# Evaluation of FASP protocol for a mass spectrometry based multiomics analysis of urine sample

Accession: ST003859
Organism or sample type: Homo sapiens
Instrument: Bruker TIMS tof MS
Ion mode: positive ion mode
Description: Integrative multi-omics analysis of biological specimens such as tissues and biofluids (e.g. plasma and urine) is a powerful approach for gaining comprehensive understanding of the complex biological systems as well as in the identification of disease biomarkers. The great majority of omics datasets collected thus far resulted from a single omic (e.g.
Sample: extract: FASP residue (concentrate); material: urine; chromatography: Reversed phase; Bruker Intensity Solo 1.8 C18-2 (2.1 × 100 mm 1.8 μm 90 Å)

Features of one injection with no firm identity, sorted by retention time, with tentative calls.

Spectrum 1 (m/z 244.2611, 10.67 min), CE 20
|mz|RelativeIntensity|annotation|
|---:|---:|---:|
|41.0383|0.870|C3H5+|
|43.0537|0.584|C3H7+|
|44.0499|0.920|C2H6N+|
|44.0578|0.185||
|45.0332|0.193|C2H5O+|
|57.0699|0.462|C4H9+|
|58.0646|0.181|C3H8N+|
|62.0600|0.580|C2H8NO+|
|70.0639|0.206|C4H8N+|
|79.0526|0.227||
|83.0856|0.189|C6H11+|
|112.9440|0.156||
|131.0825|0.193||
|133.0589|0.193||
|149.1320|0.177||
|179.9526|0.256||
|181.0615|0.147||
|182.9716|0.105||
|195.8362|0.038||
|226.2503|0.559||
|226.2791|0.113||
|244.2616|1.000|C15H34NO+ (precursor)|
What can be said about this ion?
Tentative composition C15H34NO+. Confidence 0.87.

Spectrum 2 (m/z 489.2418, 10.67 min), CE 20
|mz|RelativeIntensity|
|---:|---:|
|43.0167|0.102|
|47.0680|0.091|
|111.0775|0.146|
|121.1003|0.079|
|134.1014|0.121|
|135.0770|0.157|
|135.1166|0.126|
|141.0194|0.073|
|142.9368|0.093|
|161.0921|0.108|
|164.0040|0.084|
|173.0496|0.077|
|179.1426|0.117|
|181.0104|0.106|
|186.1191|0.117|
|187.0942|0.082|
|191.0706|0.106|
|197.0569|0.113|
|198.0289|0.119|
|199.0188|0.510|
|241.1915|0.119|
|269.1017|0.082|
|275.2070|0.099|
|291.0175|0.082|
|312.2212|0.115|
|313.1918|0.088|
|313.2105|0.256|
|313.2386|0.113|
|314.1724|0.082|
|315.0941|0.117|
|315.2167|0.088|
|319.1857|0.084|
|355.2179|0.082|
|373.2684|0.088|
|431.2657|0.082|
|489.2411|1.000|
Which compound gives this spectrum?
Tentative composition C25H38NaO8+.

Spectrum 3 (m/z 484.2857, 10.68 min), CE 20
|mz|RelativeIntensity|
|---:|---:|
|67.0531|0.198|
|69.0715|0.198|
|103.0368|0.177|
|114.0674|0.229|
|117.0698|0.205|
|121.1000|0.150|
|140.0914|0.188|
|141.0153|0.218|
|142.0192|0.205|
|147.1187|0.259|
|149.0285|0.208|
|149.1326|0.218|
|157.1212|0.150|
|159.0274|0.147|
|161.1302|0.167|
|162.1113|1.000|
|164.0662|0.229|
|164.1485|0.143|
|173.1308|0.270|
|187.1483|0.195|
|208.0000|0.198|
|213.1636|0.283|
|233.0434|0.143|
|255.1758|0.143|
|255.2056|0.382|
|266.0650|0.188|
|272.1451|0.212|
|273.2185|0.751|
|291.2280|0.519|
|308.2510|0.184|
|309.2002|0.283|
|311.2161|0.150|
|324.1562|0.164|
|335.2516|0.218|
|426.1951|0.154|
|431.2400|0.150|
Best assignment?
Tentative composition C25H42NO8+. A better scan would help confirm this.

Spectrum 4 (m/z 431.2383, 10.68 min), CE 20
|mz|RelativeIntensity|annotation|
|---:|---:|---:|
|43.0166|0.041|C2H3O+|
|45.0146|0.045||
|61.0402|0.067||
|69.0681|0.040||
|91.0536|0.043|C7H7+|
|91.0612|0.047||
|93.0685|0.053|C7H9+|
|95.0826|0.050||
|101.0213|0.045||
|105.0692|0.136|C8H9+|
|109.0996|0.084|C8H13+|
|117.0686|0.087|C9H9+|
|119.0843|0.091|C9H11+|
|121.0985|0.079||
|131.0842|0.154|C10H11+|
|135.1174|0.040||
|145.0976|0.078||
|146.1030|0.073||
|147.1166|0.203|C11H15+|
|157.0935|0.045||
|158.0745|0.040||
|159.1144|0.175||
|161.1301|0.233||
|163.1474|0.044|C12H19+|
|171.1169|0.060||
|173.1299|0.121||
|191.0703|0.043||
|199.1514|0.046||
|203.1776|0.063|C15H23+|
|213.1606|0.102||
|252.1518|0.046||
|255.2087|1.000|C19H27+|
|256.2112|0.129||
|273.2167|0.065||
|412.2783|0.045||
|431.2388|0.778|C25H35O6+ (precursor)|
Identity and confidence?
Tentative composition C25H35O6+. A better scan would help confirm this. Confidence 0.83.

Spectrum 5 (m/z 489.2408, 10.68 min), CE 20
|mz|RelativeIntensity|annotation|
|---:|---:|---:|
|43.0165|0.067||
|55.0167|0.067|C3H3O+|
|70.0718|0.062||
|71.0847|0.083|C5H11+|
|87.0441|0.054|C4H7O2+|
|105.0701|0.086|C8H9+|
|114.0662|0.144||
|131.0845|0.054|C10H11+|
|133.0643|0.052|C9H9O+|
|135.0422|0.060|C8H7O2+|
|141.0684|0.109|C11H9+|
|149.0940|0.061|C10H13O+|
|150.0930|0.057||
|170.0650|0.064||
|199.0185|0.412||
|210.0637|0.054|C12H11NaO2+•|
|217.1937|0.062|C16H25+|
|255.2073|0.071||
|256.2158|0.065|C19H28+•|
|273.1773|0.073||
|278.2117|0.058||
|279.2298|0.107|C18H31O2+|
|281.1658|0.090||
|297.0555|0.064|C11H14NaO8+|
|313.0992|0.067||
|313.1544|0.058||
|313.2104|0.427|C19H30NaO2+|
|314.1699|0.083|C16H26O6+•|
|314.1906|0.073||
|314.2166|0.096||
|315.1701|0.058||
|321.2075|0.068||
|331.2252|0.051|C21H31O3+|
|472.0374|0.051||
|473.2432|0.054||
|489.2424|1.000|C25H38NaO8+ (precursor)|
Best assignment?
[M+Na]+ of C25H38O8; a weak lead is Androsterone glucuronide, CC12CCC3C(CCC4CC(OC5OC(C(=O)O)C(O)C(O)C5O)CCC43C)C1CCC2=O or something close to it. Confidence 0.52.
Possible structures for C25H38O8 [M+Na]+ (probability): Androsterone glucuronide, CC12CCC3C(CCC4CC(OC5OC(C(=O)O)C(O)C(O)C5O)CCC43C)C1CCC2=O: 0.32; not listed: 0.68

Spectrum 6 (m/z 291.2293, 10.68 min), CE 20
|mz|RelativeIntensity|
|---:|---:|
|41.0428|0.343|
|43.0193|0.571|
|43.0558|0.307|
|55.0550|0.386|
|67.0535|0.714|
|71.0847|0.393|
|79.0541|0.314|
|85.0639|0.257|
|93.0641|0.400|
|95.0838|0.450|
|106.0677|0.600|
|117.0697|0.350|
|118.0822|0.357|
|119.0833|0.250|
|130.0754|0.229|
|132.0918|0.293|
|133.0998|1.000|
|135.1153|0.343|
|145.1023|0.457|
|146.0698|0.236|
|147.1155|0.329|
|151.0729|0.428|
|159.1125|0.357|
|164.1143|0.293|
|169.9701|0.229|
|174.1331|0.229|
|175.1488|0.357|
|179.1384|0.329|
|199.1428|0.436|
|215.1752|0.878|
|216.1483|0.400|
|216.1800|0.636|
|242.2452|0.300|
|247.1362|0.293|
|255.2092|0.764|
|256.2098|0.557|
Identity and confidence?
The ion is C19H31O2+. Much of the strong signal is not assigned to this ion.

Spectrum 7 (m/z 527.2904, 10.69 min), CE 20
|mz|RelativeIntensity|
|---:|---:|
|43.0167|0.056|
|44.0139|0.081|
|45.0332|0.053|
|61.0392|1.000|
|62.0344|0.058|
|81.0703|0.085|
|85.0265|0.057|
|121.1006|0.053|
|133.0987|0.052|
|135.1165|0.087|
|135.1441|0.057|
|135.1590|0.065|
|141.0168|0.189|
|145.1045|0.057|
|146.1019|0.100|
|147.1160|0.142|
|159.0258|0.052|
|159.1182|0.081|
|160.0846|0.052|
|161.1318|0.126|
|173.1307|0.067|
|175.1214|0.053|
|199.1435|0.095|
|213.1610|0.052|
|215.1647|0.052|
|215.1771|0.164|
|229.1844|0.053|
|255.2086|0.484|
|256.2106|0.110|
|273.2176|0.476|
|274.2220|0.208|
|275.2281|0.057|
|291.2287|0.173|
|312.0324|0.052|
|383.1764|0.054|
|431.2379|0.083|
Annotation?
Low-mass fragments fit 173.1307 C13H17+, 161.1318 C12H17+, 147.1160 C11H15+, 121.1006 C9H13+, 45.0332 C2H5O+.

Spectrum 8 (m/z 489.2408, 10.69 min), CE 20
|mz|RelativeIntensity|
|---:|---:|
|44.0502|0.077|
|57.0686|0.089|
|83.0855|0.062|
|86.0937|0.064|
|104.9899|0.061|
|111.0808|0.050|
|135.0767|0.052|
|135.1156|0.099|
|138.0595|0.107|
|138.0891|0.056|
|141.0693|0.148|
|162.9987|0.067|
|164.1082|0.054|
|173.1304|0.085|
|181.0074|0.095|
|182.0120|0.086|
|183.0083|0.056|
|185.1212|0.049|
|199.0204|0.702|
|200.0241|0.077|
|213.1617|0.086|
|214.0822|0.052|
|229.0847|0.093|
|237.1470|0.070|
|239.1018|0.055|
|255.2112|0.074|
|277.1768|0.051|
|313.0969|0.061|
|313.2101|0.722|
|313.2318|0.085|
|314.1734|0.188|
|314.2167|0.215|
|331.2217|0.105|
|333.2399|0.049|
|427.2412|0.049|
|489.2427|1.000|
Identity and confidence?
Tentative composition C25H38NaO8+.

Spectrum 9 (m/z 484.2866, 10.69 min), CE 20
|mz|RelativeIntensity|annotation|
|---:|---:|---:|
|45.0331|0.047|C2H5O+|
|61.0372|0.056||
|89.0588|0.051|C4H9O2+|
|103.0913|0.053||
|105.0707|0.078||
|109.1003|0.051|C8H13+|
|121.1010|0.103|C9H13+|
|123.0052|0.052||
|131.0842|0.103|C10H11+|
|133.1035|0.049||
|141.0199|0.052||
|145.0995|0.061|C11H13+|
|147.1158|0.223|C11H15+|
|159.1152|0.071|C12H15+|
|161.1339|0.086||
|162.1141|0.117||
|173.1245|0.055||
|183.1724|0.048|C12H23O+|
|197.1300|0.055||
|199.0854|0.049||
|199.1455|0.141||
|215.1774|0.077|C16H23+|
|217.1842|0.047||
|255.2080|0.490|C19H27+|
|256.2112|0.135||
|273.2185|1.000|C19H29O+|
|274.2222|0.191||
|291.2278|0.453||
|292.2326|0.060||
|293.2024|0.065||
|307.1861|0.103||
|308.2547|0.069||
|309.2034|0.172|C18H29O4+|
|354.1860|0.048||
|431.2364|0.148||
|484.2889|0.115|C25H42NO8+ (precursor)|
Best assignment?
[M+NH4]+ of C25H38O8; a weak lead is Androsterone glucuronide, CC12CCC3C(CCC4CC(OC5OC(C(=O)O)C(O)C(O)C5O)CCC43C)C1CCC2=O or something close to it. Likely class: Steroids and steroid derivatives. Confidence 0.69.
Possible structures for C25H38O8 [M+NH4]+ (probability): Androsterone glucuronide, CC12CCC3C(CCC4CC(OC5OC(C(=O)O)C(O)C(O)C5O)CCC43C)C1CCC2=O: 0.69; 5alpha-dihydrotestosterone 17-O-(beta-glucuronate), CC12CCC(=O)CC1CCC1C2CCC2(C)C(OC3OC(C(=O)O)C(O)C(O)C3O)CCC12: 0.05; not listed: 0.26

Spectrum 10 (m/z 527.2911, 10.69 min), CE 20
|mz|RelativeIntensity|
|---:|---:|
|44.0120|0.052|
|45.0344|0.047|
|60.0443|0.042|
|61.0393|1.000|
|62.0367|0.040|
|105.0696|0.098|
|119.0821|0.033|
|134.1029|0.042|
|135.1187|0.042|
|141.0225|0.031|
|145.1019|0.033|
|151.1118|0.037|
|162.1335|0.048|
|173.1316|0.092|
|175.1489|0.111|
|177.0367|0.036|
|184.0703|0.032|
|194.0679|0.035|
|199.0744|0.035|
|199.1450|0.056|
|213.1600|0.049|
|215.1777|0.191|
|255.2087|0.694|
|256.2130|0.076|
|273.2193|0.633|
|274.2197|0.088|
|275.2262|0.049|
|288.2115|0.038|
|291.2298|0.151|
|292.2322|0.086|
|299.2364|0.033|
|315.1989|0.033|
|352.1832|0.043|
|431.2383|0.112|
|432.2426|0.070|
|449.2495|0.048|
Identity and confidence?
Low-mass fragments fit 173.1316 C13H17+, 105.0696 C8H9+.

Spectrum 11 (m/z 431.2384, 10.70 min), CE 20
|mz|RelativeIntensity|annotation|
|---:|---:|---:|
|41.0391|0.025||
|45.0334|0.089|C2H5O+|
|45.0452|0.025||
|53.9983|0.024||
|67.0542|0.041|C5H7+|
|73.0275|0.025||
|81.0699|0.039||
|95.0119|0.025||
|95.0825|0.035||
|105.0673|0.066||
|107.0850|0.025||
|117.0699|0.036||
|119.0836|0.121||
|121.0996|0.042|C9H13+|
|131.0840|0.054|C10H11+|
|133.0992|0.037||
|135.1165|0.044|C10H15+|
|143.0852|0.052|C11H11+|
|145.0985|0.058||
|147.1159|0.121|C11H15+|
|148.1166|0.027||
|157.0988|0.044||
|158.1079|0.029||
|159.1154|0.155|C12H15+|
|160.1164|0.033||
|161.1306|0.243|C12H17+|
|173.1306|0.169|C13H17+|
|174.1342|0.037||
|184.1223|0.025||
|185.1314|0.073|C14H17+|
|187.1467|0.036||
|213.1632|0.028||
|227.1776|0.034||
|255.2079|1.000|C19H27+|
|256.2118|0.339||
|431.2390|0.601|C25H35O6+ (precursor)|
What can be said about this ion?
[M+H-2H2O]+ of C25H38O8; probably Androsterone glucuronide, CC12CCC3C(CCC4CC(OC5OC(C(=O)O)C(O)C(O)C5O)CCC43C)C1CCC2=O or a near isomer. Likely class: Steroids and steroid derivatives. Confidence 0.80.
Possible structures for C25H38O8 [M+H-2H2O]+ (probability): Androsterone glucuronide, CC12CCC3C(CCC4CC(OC5OC(C(=O)O)C(O)C(O)C5O)CCC43C)C1CCC2=O: 0.80; 5alpha-dihydrotestosterone 17-O-(beta-glucuronate), CC12CCC(=O)CC1CCC1C2CCC2(C)C(OC3OC(C(=O)O)C(O)C(O)C3O)CCC12: 0.06; not listed: 0.14

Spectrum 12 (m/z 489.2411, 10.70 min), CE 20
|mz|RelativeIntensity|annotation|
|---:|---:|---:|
|43.0178|0.042|C2H3O+|
|44.0475|0.058||
|55.0533|0.040||
|86.0964|0.033||
|102.9731|0.031||
|107.0841|0.048|C8H11+|
|112.0764|0.082||
|137.0570|0.041|C6H10NaO2+|
|141.0188|0.041||
|141.0695|0.075|C11H9+|
|145.1024|0.038||
|153.1123|0.037||
|157.0081|0.057||
|163.0002|0.034||
|169.0604|0.046|C10H10NaO+|
|196.0347|0.038||
|199.0195|1.000|C6H8NaO6+|
|201.0903|0.040|C13H13O2+|
|201.1598|0.053||
|215.1738|0.038||
|217.0308|0.096|C6H10NaO7+|
|229.0866|0.073||
|278.2198|0.033||
|293.2799|0.041||
|311.2914|0.034||
|313.0988|0.064||
|313.2113|0.546|C19H30NaO2+|
|314.0567|0.032||
|314.1737|0.106||
|314.2135|0.052||
|315.2151|0.049|C17H31O5+|
|331.2221|0.063|C19H32NaO3+|
|355.2299|0.043||
|387.2439|0.040||
|399.3190|0.038||
|489.2415|0.890|C25H38NaO8+ (precursor)|
What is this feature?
[M+Na]+ of C25H38O8; a weak lead is Androsterone glucuronide, CC12CCC3C(CCC4CC(OC5OC(C(=O)O)C(O)C(O)C5O)CCC43C)C1CCC2=O or something close to it. Likely class: Steroids and steroid derivatives. Confidence 0.53.
Possible structures for C25H38O8 [M+Na]+ (probability): Androsterone glucuronide, CC12CCC3C(CCC4CC(OC5OC(C(=O)O)C(O)C(O)C5O)CCC43C)C1CCC2=O: 0.53; 5alpha-dihydrotestosterone 17-O-(beta-glucuronate), CC12CCC(=O)CC1CCC1C2CCC2(C)C(OC3OC(C(=O)O)C(O)C(O)C3O)CCC12: 0.24; CC12CCC(=O)CC1CCC1C2CCC2(C)C(OC(=O)C(O)C(O)C(O)C(O)C=O)CCC12: 0.04; not listed: 0.19

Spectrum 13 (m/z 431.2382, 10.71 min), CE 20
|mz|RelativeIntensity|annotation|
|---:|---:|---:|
|45.9804|0.025||
|46.0652|0.023||
|93.0680|0.042||
|105.0685|0.111|C8H9+|
|107.0838|0.101|C8H11+|
|109.0989|0.050||
|113.0209|0.021||
|117.0678|0.037||
|118.0735|0.024||
|119.0843|0.033||
|120.0881|0.030||
|131.0849|0.054|C10H11+|
|133.1003|0.083|C10H13+|
|135.1147|0.038||
|143.0849|0.021||
|145.0993|0.116|C11H13+|
|147.1148|0.145|C11H15+|
|159.1159|0.093|C12H15+|
|160.1176|0.033||
|161.1312|0.177|C12H17+|
|162.1338|0.065||
|171.1141|0.060||
|173.1308|0.132|C13H17+|
|185.1318|0.020||
|186.1375|0.041||
|199.1435|0.022||
|255.2084|1.000|C19H27+|
|256.2125|0.082||
|431.2384|0.537|C25H35O6+ (precursor)|
What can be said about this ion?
[M+H-2H2O]+ of C25H38O8; probably Androsterone glucuronide, CC12CCC3C(CCC4CC(OC5OC(C(=O)O)C(O)C(O)C5O)CCC43C)C1CCC2=O or a near isomer. Likely class: Steroids and steroid derivatives. Confidence 0.80.
Possible structures for C25H38O8 [M+H-2H2O]+ (probability): Androsterone glucuronide, CC12CCC3C(CCC4CC(OC5OC(C(=O)O)C(O)C(O)C5O)CCC43C)C1CCC2=O: 0.80; 5alpha-dihydrotestosterone 17-O-(beta-glucuronate), CC12CCC(=O)CC1CCC1C2CCC2(C)C(OC3OC(C(=O)O)C(O)C(O)C3O)CCC12: 0.06; not listed: 0.14

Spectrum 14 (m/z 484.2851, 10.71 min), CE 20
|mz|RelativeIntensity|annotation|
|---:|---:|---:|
|43.0556|0.036||
|45.0326|0.046|C2H5O+|
|95.0840|0.036||
|105.0698|0.041|C8H9+|
|107.0847|0.036||
|109.1005|0.052|C8H13+|
|117.0679|0.052||
|119.0843|0.068|C9H11+|
|121.0994|0.051|C9H13+|
|131.0863|0.047||
|133.1008|0.037||
|135.1155|0.058|C10H15+|
|141.0179|0.111|C6H5O4+|
|145.1003|0.115|C11H13+|
|146.1054|0.038||
|147.1156|0.115|C11H15+|
|148.1212|0.046||
|159.1145|0.118||
|160.0303|0.035||
|161.1325|0.039||
|173.1303|0.178|C13H17+|
|187.1467|0.087|C14H19+|
|199.1474|0.094|C15H19+|
|213.1621|0.081|C16H21+|
|215.1777|0.172|C16H23+|
|255.2085|0.998|C19H27+|
|256.2127|0.215||
|273.2180|1.000||
|274.2224|0.120||
|291.2292|0.470|C19H31O2+|
|292.2330|0.056||
|310.1387|0.039||
|431.2392|0.145|C25H35O6+|
|433.2429|0.038||
|449.2546|0.066||
|484.2864|0.133|C25H42NO8+ (precursor)|
Annotation?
The ion is C25H42NO8+. Likely class: Steroids and steroid derivatives. Confidence 1.00.

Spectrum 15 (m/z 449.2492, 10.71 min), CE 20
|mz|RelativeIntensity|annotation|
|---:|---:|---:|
|44.0475|0.059||
|67.0545|0.143|C5H7+|
|73.0284|0.071|C3H5O2+|
|95.0836|0.045||
|97.0308|0.068||
|107.0853|0.094|C8H11+|
|116.0605|0.045||
|117.0688|0.096|C9H9+|
|121.1002|0.071|C9H13+|
|129.0643|0.045||
|135.0802|0.052|C9H11O+|
|143.0850|0.072|C11H11+|
|145.1005|0.084|C11H13+|
|147.1147|0.116||
|159.0278|0.075|C6H7O5+|
|159.1151|0.173|C12H15+|
|161.1307|0.072|C12H17+|
|163.1091|0.056||
|177.1278|0.045||
|181.1219|0.088|C11H17O2+|
|187.1468|0.111|C14H19+|
|199.1490|0.051||
|215.1787|0.148|C16H23+|
|227.0930|0.064||
|245.1335|0.049||
|255.2083|1.000|C19H27+|
|256.2112|0.154||
|273.2188|0.301|C19H29O+|
|275.1585|0.126||
|293.1362|0.092|C16H21O5+|
|354.2180|0.047||
|370.2984|0.052||
|386.0956|0.061||
|412.2803|0.049||
|431.2396|0.086|C25H35O6+|
|449.2514|0.113|C25H37O7+ (precursor)|
Identity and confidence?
[M+H-H2O]+ of C25H38O8; a weak lead is Androsterone glucuronide, CC12CCC3C(CCC4CC(OC5OC(C(=O)O)C(O)C(O)C5O)CCC43C)C1CCC2=O or something close to it. Confidence 0.61.
Possible structures for C25H38O8 [M+H-H2O]+ (probability): Androsterone glucuronide, CC12CCC3C(CCC4CC(OC5OC(C(=O)O)C(O)C(O)C5O)CCC43C)C1CCC2=O: 0.61; CC12CCC3C(CCC4CC(OC(=O)C(O)C(O)C(O)C(O)C=O)CCC43C)C1CCC2=O: 0.12; 5alpha-dihydrotestosterone 17-O-(beta-glucuronate), CC12CCC(=O)CC1CCC1C2CCC2(C)C(OC3OC(C(=O)O)C(O)C(O)C3O)CCC12: 0.07; CC12CCC(=O)CC1CCC1C2CCC2(C)C(OC(=O)C(O)C(O)C(O)C(O)C=O)CCC12: 0.04; not listed: 0.16

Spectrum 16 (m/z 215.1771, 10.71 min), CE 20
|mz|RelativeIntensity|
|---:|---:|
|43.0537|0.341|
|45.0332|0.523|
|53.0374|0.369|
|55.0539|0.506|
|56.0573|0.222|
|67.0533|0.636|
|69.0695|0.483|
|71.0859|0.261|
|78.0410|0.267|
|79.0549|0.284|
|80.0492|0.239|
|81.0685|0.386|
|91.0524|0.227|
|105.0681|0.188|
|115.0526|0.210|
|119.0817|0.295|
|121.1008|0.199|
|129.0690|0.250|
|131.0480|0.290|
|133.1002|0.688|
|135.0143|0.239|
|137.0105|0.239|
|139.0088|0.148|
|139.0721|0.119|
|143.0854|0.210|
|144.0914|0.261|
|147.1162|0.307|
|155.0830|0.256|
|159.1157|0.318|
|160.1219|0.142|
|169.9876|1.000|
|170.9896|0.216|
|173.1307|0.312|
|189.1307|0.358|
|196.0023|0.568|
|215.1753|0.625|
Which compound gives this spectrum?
Neutral losses: C3H6 to 173.1307, C4H8 to 159.1157, C5H8 to 147.1162. Low-mass fragments fit 173.1307 C13H17+, 159.1157 C12H15+, 147.1162 C11H15+, 133.1002 C10H13+, 129.0690 C10H9+, 121.1008 C9H13+, 69.0695 C5H9+, 67.0533 C5H7+, 55.0539 C4H7+, 43.0537 C3H7+.
